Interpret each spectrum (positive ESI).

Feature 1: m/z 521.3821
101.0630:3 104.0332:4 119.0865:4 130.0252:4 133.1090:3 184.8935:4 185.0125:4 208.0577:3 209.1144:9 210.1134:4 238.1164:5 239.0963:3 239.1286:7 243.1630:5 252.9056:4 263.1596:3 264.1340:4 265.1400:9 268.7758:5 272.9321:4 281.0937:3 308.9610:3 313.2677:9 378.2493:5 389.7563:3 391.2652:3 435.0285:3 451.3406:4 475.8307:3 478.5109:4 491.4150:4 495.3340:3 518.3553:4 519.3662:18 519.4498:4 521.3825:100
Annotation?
Low-mass fragments fit 119.0865 C9H11+, 104.0332 C3H6NO3+. It comes off at 7.7 min.

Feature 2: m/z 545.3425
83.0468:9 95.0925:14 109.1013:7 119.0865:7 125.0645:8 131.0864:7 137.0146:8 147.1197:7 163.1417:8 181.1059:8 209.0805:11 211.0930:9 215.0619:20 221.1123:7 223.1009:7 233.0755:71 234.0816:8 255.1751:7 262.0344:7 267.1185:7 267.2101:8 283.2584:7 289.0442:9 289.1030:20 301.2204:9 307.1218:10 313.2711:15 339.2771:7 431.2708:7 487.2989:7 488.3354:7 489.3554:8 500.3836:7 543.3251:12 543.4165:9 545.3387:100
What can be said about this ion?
Low-mass fragments fit 131.0864 C10H11+, 119.0865 C9H11+, 109.1013 C8H13+. It comes off at 7.3 min.

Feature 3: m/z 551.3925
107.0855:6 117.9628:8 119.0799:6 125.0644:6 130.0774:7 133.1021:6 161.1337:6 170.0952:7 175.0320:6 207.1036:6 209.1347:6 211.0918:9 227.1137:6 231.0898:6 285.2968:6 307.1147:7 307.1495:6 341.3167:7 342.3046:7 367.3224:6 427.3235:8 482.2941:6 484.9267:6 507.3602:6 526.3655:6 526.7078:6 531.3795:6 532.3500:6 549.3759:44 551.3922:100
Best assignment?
Low-mass fragments fit 133.1021 C10H13+, 107.0855 C8H11+. It comes off at 7.8 min.

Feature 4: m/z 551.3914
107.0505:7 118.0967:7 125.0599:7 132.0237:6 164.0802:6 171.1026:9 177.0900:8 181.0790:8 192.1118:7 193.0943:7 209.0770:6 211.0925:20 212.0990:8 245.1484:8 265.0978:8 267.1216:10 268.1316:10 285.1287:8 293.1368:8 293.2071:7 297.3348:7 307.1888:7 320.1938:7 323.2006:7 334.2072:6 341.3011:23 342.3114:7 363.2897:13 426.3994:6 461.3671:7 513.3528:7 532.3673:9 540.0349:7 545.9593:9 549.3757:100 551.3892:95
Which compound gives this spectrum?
Low-mass fragments fit 125.0599 C7H9O2+, 118.0967 C4H12N3O+. It comes off at 7.7 min.

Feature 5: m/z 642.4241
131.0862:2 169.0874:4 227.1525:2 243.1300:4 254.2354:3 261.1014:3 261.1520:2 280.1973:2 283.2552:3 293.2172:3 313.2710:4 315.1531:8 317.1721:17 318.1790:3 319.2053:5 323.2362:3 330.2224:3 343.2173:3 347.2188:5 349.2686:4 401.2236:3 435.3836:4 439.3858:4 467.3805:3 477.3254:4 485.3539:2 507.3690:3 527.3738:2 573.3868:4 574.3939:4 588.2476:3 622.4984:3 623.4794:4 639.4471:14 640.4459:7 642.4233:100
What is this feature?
Low-mass fragments fit 131.0862 C10H11+. It comes off at 7.7 min.

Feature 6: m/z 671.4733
97.0999:14 107.0850:9[C8H11+] 109.1022:10[C8H13+] 125.0962:50[C8H13O+] 126.0969:8 135.0812:7[C9H11O+] 153.0898:12 171.1002:70 172.1044:14 179.0616:6 189.1153:13 190.1159:7 227.1281:100[C12H19O4+] 228.1290:16 229.1306:9 233.0762:12 239.2304:12 245.1418:25 313.2699:7 331.1532:7[C19H23O5+] 361.2338:6 371.2238:6 397.2218:59[C21H33O7+] 398.2212:14 401.2328:6 403.2441:6 415.2330:43[C21H35O8+] 417.2304:13 418.2228:7 483.3695:44[C28H51O6+ (loss of C9H16O4)] 484.3690:14 485.3681:7 642.4244:7 653.4627:27[C37H65O9+ (loss of H2O)] 654.4680:16[C37H66O9+•] 669.4465:10
What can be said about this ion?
Tentative composition C37H67O10+. It comes off at 7.6 min.

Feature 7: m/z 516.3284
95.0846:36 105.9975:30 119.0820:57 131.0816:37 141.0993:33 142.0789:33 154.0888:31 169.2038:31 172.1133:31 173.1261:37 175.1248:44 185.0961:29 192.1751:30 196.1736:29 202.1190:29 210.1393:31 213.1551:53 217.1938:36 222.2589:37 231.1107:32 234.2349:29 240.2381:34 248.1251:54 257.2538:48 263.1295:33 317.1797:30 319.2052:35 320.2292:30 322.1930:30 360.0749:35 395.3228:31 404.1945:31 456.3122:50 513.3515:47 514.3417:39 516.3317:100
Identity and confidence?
Tentative composition C28H47NNaO6+. This scan alone may not settle the call. It comes off at 7.2 min.

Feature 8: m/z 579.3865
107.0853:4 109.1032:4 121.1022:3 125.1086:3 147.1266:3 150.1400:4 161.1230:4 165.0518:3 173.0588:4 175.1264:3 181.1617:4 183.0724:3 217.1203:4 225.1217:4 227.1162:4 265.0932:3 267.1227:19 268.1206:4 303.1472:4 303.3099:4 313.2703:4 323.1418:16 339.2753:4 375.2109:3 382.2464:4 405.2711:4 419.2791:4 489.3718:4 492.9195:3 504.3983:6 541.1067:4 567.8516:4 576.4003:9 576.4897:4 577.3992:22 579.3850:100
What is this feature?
Low-mass fragments fit 121.1022 C9H13+, 107.0853 C8H11+. It comes off at 7.2 min.

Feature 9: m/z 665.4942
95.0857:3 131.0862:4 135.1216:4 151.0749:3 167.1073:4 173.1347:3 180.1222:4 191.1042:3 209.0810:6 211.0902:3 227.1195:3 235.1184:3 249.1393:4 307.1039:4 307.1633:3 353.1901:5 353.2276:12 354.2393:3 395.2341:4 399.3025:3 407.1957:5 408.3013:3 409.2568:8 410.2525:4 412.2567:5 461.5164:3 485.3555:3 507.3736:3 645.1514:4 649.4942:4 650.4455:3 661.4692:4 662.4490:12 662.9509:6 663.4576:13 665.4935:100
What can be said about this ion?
Low-mass fragments fit 131.0862 C10H11+, 95.0857 C7H11+. It comes off at 7.6 min.

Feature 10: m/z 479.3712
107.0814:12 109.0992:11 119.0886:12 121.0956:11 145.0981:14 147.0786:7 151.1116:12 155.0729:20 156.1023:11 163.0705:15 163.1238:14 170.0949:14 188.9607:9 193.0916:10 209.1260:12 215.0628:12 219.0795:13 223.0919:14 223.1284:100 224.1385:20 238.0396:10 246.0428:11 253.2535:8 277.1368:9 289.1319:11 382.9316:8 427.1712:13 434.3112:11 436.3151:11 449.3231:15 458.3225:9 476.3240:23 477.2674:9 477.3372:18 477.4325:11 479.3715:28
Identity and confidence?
Losses from the precursor: C2H7N to 434.3112. Low-mass fragments fit 156.1023 C8H14NO2+, 107.0814 C3H11N2O2+. It comes off at 7.5 min.

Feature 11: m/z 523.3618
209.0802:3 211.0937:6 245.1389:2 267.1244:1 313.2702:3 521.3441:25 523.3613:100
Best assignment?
Tentative composition C28H52NaO7+. It comes off at 7.3 min.

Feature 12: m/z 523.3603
102.1070:2 103.0758:2[C5H11O2+] 105.0353:2 109.0699:2 109.1008:3[C8H13+] 113.1235:2 121.0692:2 121.0976:2 125.1005:2 130.0771:2 135.1122:2 145.1002:3[C11H13+] 149.0941:2[C8H14NaO+] 163.0779:2 174.0937:2 175.1554:2 181.1938:2[C13H25+] 199.1649:2 201.1230:2 205.0877:2 209.0764:9 211.0941:29[C9H16NaO4+] 212.0940:7 233.1191:2 257.2483:3[C16H33O2+] 267.1210:4 306.6925:2 313.2726:23[C19H37O3+] 314.2786:7 335.2457:3 338.2468:2 345.2794:2 371.4493:2 379.8281:2 521.3394:15 523.3589:100[C28H52NaO7+ precursor]
What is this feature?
Tentative composition C28H52NaO7+. It comes off at 7.2 min.

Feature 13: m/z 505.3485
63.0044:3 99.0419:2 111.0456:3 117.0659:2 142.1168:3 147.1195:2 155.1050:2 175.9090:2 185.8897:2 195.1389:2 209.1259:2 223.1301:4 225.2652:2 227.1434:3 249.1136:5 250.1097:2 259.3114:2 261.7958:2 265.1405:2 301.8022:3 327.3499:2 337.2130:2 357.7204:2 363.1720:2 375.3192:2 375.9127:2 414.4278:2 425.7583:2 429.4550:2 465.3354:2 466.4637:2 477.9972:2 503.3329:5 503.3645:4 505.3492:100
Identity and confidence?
Tentative composition C30H49O6+. This scan alone may not settle the call. It comes off at 7.5 min.

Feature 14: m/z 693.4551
97.1036:2 107.0846:2[C8H11+] 119.0842:2 125.0970:4[C8H13O+] 135.0801:1[C9H11O+] 171.1000:1[C7H16NaO3+] 189.1119:2[C9H17O4+] 211.0932:5[C9H16NaO4+] 222.1305:1 225.1042:1 227.1272:5[C12H19O4+] 239.2314:1 249.1146:1 395.2202:1 415.2278:2[C19H36NaO8+] 437.2138:12[C21H34NaO8+] 438.2141:7 439.2134:1 449.3255:2 475.3751:1 483.3677:2 484.3713:2 484.4039:1 505.3492:14 506.3486:5 523.3620:1 603.3333:1 664.4324:4 674.4725:1 681.4288:1 689.4612:3 690.4688:2 690.4816:4 691.4688:6 691.5659:2 693.4551:100[C37H66NaO10+ precursor]
Best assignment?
Tentative composition C37H66NaO10+. It comes off at 7.7 min.

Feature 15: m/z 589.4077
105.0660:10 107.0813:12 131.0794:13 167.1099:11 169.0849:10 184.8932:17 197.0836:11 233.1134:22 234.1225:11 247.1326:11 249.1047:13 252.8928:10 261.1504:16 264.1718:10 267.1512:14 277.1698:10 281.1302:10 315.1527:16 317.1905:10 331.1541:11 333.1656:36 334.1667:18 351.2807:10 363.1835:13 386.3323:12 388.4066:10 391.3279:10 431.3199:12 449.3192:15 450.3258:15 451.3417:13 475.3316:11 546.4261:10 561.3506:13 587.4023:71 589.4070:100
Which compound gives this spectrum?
Tentative composition C35H57O7+. This scan alone may not settle the call. Some main peaks are unassigned, so the spectrum may be mixed. It comes off at 7.6 min.

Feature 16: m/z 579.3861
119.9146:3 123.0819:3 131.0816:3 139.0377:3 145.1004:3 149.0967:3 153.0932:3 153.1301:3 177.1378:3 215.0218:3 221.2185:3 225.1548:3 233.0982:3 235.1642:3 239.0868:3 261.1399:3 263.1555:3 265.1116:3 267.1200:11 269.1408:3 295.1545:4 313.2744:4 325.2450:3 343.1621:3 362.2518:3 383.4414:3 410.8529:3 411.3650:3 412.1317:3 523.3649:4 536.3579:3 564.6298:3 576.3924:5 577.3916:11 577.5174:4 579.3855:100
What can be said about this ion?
Low-mass fragments fit 149.0967 C10H13O+, 145.1004 C11H13+. It comes off at 7.3 min.

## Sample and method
Study organism: Homo sapiens
Acquired on: maXis
Preparation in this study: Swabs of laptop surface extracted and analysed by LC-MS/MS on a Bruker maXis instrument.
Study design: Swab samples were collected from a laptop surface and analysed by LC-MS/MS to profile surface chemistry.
Material: laptop surface swab
Setting: laptop surface
Project: laptop v3
Keywords: Laptop
